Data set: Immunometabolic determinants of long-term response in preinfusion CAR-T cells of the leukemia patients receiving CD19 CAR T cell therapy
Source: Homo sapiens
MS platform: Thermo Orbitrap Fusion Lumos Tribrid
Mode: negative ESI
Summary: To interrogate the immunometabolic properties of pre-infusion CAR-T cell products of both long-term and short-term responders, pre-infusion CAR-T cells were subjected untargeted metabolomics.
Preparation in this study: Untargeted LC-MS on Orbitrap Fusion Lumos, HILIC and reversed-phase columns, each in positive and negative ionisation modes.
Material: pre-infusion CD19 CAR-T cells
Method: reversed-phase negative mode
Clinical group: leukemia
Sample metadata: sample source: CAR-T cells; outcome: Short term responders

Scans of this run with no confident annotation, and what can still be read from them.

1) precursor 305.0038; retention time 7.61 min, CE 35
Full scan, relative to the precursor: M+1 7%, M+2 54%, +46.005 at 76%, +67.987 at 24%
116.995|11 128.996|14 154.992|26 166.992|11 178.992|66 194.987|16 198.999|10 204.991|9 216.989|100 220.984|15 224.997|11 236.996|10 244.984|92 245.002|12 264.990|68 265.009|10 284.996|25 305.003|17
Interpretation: Likely metal adduct ion. Confidence 0.66.

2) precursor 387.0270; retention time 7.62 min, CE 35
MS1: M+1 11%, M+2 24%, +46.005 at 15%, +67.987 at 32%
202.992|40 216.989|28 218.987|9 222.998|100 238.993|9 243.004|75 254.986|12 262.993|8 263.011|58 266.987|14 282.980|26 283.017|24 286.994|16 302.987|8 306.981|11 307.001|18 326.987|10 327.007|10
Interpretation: Probably not a sample metabolite as such: salt cluster ion, C10H15O10Na4-. A better scan would help confirm this. Confidence 0.77.

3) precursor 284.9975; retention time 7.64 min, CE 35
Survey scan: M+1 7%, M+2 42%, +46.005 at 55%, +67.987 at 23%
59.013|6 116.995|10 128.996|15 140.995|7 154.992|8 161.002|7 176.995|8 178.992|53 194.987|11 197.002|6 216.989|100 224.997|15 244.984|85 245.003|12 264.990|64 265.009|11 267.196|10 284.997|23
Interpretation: Precursor loses HF to 264.990.
